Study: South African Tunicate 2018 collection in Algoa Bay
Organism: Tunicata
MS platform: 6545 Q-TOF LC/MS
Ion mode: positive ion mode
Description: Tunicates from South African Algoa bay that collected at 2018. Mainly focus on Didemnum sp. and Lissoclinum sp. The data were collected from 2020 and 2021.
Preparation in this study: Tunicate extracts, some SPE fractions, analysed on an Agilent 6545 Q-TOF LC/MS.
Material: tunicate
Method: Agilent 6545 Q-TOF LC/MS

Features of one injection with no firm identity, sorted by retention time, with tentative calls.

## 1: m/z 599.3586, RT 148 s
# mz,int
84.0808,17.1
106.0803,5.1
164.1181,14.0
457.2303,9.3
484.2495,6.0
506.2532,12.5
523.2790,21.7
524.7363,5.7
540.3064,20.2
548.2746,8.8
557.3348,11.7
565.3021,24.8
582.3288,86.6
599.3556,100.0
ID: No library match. No confident formula. Low-mass fragments fit 164.1181 C9H14N3+, 84.0808 C5H10N+. Often a marker: 84.0808 (lysine or pipecolate immonium); isomers are possible.

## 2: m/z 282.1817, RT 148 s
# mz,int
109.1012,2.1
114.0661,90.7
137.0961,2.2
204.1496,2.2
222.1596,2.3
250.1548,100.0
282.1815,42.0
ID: Ion formula probably C14H24N3O3+. Confidence 0.66.
Peak formulas, by exact mass: 114.0661: C4H8N3O+ | 250.1548: C13H20N3O2+ (loss of CH4O) | 282.1815: precursor

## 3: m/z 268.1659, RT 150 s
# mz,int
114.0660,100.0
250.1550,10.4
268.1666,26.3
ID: Ion formula probably C13H22N3O3+. Possibly formed in the source. Confidence 0.85.
Peak formulas, by exact mass: 114.0660: C4H8N3O+ | 250.1550: C13H20N3O2+ (loss of H2O) | 268.1666: precursor

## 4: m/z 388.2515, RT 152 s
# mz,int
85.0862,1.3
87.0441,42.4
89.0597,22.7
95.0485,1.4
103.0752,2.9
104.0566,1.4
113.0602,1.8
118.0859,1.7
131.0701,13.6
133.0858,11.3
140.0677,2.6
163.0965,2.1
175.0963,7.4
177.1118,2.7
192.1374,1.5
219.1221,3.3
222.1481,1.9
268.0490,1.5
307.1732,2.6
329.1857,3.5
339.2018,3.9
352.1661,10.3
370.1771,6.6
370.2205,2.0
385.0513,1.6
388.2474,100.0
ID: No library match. Formula candidates: C20H38NO4S+ (67% of fragment height). The first would be C20H37NO4S as [M+H]+. Assuming C20H38NO4S+: fragments: 307.1732 C18H27O2S+, 222.1481 C13H20NO2+, 175.0963 C8H15O4+, 163.0965 C7H15O4+, 131.0701 C6H11O3+, 113.0602 C6H9O2+, 103.0752 C5H11O2+, 87.0441 C4H7O2+.

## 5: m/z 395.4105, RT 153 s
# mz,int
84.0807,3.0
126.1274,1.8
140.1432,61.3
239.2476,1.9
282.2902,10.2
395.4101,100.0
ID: Likely HALS: 61260-55-7, CC1(C)CC(NCCCCCCNC2CC(C)(C)NC(C)(C)C2)CC(C)(C)N1 (C24H50N4, [M+H]+). Confidence 0.74.
Peak formulas, by exact mass: 84.0807: C5H10N+ tetrahydropyridinium (piperidine type) | 140.1432: C9H18N+ | 282.2902: C17H36N3+ | 395.4101: precursor
Chance of each structure for C24H50N4 [M+H]+: HALS: 61260-55-7, CC1(C)CC(NCCCCCCNC2CC(C)(C)NC(C)(C)C2)CC(C)(C)N1, p=74% | CC1NC(C)(C)CC(NCCCCCCNC2CC(C)(C)NC(C)C2C)C1C, p=5% | other, p=21%

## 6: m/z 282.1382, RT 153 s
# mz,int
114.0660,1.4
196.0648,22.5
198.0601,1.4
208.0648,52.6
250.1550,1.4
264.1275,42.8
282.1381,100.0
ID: C12H20N5OS+; most likely C12H19N5OS as [M+H]+. No structure assigned. Confidence 0.72.
Peak formulas, by exact mass: 196.0648: C7H10N5S+ (loss of C5H10O) | 208.0648: C8H10N5S+ (loss of C4H10O) | 264.1275: C12H18N5S+ (loss of H2O) | 282.1381: precursor

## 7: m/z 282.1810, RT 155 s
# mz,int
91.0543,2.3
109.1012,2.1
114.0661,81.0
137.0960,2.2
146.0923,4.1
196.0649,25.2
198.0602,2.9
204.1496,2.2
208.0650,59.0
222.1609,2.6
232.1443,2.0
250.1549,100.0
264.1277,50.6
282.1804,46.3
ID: Ion formula probably C14H24N3O3+. Confidence 0.66.
Peak formulas, by exact mass: 114.0661: C4H8N3O+ | 146.0923: C5H12N3O2+ | 250.1549: C13H20N3O2+ (loss of CH4O) | 282.1804: precursor

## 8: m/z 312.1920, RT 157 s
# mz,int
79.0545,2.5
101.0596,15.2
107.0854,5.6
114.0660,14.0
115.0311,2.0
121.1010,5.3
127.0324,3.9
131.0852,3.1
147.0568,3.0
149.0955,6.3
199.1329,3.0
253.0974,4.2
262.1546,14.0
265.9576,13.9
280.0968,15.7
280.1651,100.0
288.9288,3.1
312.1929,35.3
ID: Ion formula probably C15H26N3O4+. Confidence 0.81.
Peak formulas, by exact mass: 101.0596: C5H9O2+ | 107.0854: C8H11+ | 114.0660: C4H8N3O+ | 121.1010: C9H13+ | 149.0955: C10H13O+ | 262.1546: C14H20N3O2+ (loss of CH6O2) | 280.1651: C14H22N3O3+ (loss of CH4O) | 312.1929: precursor

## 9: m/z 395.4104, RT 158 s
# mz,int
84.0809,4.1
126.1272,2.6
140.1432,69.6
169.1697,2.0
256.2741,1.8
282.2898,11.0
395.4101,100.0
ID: Likely HALS: 61260-55-7, CC1(C)CC(NCCCCCCNC2CC(C)(C)NC(C)(C)C2)CC(C)(C)N1 (C24H50N4, [M+H]+). Confidence 0.74.
Peak formulas, by exact mass: 84.0809: C5H10N+ tetrahydropyridinium (piperidine type) | 140.1432: C9H18N+ | 282.2898: C17H36N3+ | 395.4101: precursor
Chance of each structure for C24H50N4 [M+H]+: HALS: 61260-55-7, CC1(C)CC(NCCCCCCNC2CC(C)(C)NC(C)(C)C2)CC(C)(C)N1, p=74% | CC1NC(C)(C)CC(NCCCCCCNC2CC(C)(C)NC(C)C2C)C1C, p=5% | other, p=21%

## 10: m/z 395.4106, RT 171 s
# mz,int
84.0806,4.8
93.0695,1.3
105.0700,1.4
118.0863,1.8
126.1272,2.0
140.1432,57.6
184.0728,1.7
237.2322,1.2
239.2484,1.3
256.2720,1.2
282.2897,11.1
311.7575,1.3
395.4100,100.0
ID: Likely HALS: 61260-55-7, CC1(C)CC(NCCCCCCNC2CC(C)(C)NC(C)(C)C2)CC(C)(C)N1 (C24H50N4, [M+H]+). Confidence 0.74.
Peak formulas, by exact mass: 84.0806: C5H10N+ tetrahydropyridinium (piperidine type) | 140.1432: C9H18N+ | 282.2897: C17H36N3+ | 395.4100: precursor
Chance of each structure for C24H50N4 [M+H]+: HALS: 61260-55-7, CC1(C)CC(NCCCCCCNC2CC(C)(C)NC(C)(C)C2)CC(C)(C)N1, p=74% | CC1NC(C)(C)CC(NCCCCCCNC2CC(C)(C)NC(C)C2C)C1C, p=5% | other, p=21%

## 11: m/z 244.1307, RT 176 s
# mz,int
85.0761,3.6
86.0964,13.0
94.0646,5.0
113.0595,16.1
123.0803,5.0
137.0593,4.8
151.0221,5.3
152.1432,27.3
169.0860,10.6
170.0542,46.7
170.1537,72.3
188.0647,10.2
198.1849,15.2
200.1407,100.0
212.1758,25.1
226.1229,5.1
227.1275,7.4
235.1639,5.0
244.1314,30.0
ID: C13H19NNaO2+; most likely C13H19NO2 as [M+Na]+. No structure assigned.

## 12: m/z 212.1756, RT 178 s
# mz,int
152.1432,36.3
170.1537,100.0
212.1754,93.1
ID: C11H22N3O+; most likely C11H21N3O as [M+H]+. No structure assigned. Confidence 0.82.
Peak formulas, by exact mass: 152.1432: C10H18N+ (loss of CH4N2O) | 170.1537: C10H20NO+ (loss of CH2N2) | 212.1754: precursor

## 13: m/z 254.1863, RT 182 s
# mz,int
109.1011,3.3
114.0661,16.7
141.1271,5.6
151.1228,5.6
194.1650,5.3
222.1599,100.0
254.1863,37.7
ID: C13H24N3O2+; most likely C13H23N3O2 as [M+H]+. No structure assigned. Confidence 0.77.
Peak formulas, by exact mass: 114.0661: C4H8N3O+ | 141.1271: C9H17O+ | 151.1228: C9H15N2+ | 194.1650: C11H20N3+ (loss of C2H4O2) | 222.1599: C12H20N3O+ (loss of CH4O) | 254.1863: precursor

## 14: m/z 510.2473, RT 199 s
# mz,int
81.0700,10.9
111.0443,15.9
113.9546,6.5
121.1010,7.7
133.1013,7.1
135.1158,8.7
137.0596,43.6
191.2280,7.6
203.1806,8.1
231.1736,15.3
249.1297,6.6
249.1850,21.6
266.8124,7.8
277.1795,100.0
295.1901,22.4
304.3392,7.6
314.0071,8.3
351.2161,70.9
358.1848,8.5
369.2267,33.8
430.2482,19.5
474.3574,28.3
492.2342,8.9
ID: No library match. Formula candidates: C29H36NO7+ (71% of fragment height). The first would be C29H35NO7 as [M+H]+. Assuming C29H36NO7+: assigned ions: 358.1848 C17H28NO7+, 351.2161 C20H31O5+, 295.1901 C17H27O4+, 277.1795 C17H25O3+, 249.1850 C16H25O2+, 231.1736 C16H23O+, 137.0596 C8H9O2+, 135.1158 C10H15+, 133.1013 C10H13+, 121.1010 C9H13+, 111.0443 C6H7O2+, 81.0700 C6H9+.

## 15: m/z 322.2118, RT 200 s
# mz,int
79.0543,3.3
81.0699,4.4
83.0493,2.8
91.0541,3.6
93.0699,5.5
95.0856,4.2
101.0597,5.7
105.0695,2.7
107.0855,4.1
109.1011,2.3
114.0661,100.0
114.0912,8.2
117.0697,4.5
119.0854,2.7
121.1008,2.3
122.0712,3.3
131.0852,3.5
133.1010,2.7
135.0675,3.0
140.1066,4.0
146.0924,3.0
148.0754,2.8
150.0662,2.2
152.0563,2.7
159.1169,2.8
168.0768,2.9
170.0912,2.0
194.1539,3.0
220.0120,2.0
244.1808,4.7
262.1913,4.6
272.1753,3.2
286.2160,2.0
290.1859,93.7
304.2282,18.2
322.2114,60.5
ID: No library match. Formula candidates: C17H28N3O3+ (93% of fragment height). The first would be C17H27N3O3 as [M+H]+. Assuming C17H28N3O3+: peaks explained: 290.1859 C16H24N3O2+, 262.1913 C15H24N3O+, 244.1808 C15H22N3+, 140.1066 C8H14NO+, 117.0697 C9H9+, 114.0912 C6H12NO+, 114.0661 C4H8N3O+, 107.0855 C8H11+, 101.0597 C5H9O2+, 95.0856 C7H11+, 93.0699 C7H9+, 81.0699 C6H9+. Neutral losses: CH4O to 290.1859.

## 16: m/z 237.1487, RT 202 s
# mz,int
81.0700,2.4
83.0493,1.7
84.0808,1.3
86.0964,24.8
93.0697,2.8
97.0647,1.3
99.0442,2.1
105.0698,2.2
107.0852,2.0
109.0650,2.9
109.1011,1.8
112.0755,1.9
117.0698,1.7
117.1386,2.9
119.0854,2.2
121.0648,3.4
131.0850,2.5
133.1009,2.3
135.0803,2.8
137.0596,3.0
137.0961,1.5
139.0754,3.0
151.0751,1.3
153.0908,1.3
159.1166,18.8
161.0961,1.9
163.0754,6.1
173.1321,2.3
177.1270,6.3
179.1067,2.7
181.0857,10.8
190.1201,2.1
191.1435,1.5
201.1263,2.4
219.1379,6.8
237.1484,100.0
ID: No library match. No confident formula. Neutral losses: H2O to 219.1379, C4H8 to 181.0857, C2H4O2 to 177.1270. Low-mass fragments fit 173.1321 C13H17+, 159.1166 C12H15+, 137.0961 C9H13O+, 135.0803 C9H11O+, 133.1009 C10H13+, 131.0850 C10H11+, 121.0648 C8H9O+, 119.0854 C9H11+, 117.1386 C6H17N2+, 117.0698 C9H9+, 109.1011 C8H13+, 109.0650 C7H9O+, 107.0852 C8H11+, 105.0698 C8H9+, 99.0442 C5H7O2+, 97.0647 C6H9O+, 93.0697 C7H9+, 86.0964 C5H12N+, 84.0808 C5H10N+, 83.0493 C5H7O+, 81.0700 C6H9+. Often a marker: 86.0964 (leucine or isoleucine immonium); isomers are possible.
